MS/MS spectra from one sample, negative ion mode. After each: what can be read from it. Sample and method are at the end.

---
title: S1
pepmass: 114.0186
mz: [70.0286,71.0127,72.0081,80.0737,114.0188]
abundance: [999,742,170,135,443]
C4H4NO3-; most likely C4H5NO3 as [M-H]-. No structure assigned. Confidence 0.89. Elutes at 0.5 min. CE 40.
Candidates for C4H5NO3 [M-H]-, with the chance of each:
Maleamic acid, NC(=O)C=CC(=O)O: 0.32
4-oxoazetidine-2-carboxylic acid, O=C1CC(C(=O)O)N1: 0.04
other: 0.64
Annotated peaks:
114.0188: precursor
72.0081: C2H2NO2-
71.0127: C3H3O2-
70.0286: C3H4NO-

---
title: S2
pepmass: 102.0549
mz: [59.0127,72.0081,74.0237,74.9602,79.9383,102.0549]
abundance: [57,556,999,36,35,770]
Losses from the precursor: C2H4 to 74.0237. Elutes at 0.6 min. CE 40.

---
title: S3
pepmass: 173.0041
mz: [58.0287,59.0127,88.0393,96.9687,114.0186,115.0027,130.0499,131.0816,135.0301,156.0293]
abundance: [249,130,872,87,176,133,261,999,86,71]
No annotation. Elutes at 0.6 min. CE 40.

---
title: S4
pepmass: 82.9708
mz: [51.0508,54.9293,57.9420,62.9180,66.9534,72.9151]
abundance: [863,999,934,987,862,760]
Reads as inorganic or metal-containing ion. Confidence 0.65. Elutes at 0.7 min. CE 40.

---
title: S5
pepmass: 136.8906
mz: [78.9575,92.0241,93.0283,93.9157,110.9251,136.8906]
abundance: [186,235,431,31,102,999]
Reads as inorganic or metal-containing ion. A better scan would help confirm this. Confidence 0.78. Elutes at 0.8 min. CE 40.

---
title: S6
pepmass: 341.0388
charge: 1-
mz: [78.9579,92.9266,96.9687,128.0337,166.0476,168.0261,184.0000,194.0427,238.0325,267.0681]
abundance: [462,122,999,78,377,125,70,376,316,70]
No confident match or formula. Elutes at 0.9 min. CE 40.

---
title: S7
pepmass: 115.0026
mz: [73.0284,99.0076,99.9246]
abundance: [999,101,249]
Not annotated. Elutes at 1.0 min. CE 40.

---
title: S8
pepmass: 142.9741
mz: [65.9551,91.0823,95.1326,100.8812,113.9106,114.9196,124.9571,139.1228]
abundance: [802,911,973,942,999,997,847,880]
Reads as inorganic or metal-containing ion. Confidence 0.65. Elutes at 1.1 min. CE 40.

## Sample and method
Source: Homo sapiens
Acquired on: Thermo Q Exactive HF-X Orbitrap
Sample metadata: material: gastric cancer cells; strain: SNU-668 Erastin-resistant; method: negative ion mode; genotype: non-targeting control shRNA; sample source: NC1; treatment: Control
Study: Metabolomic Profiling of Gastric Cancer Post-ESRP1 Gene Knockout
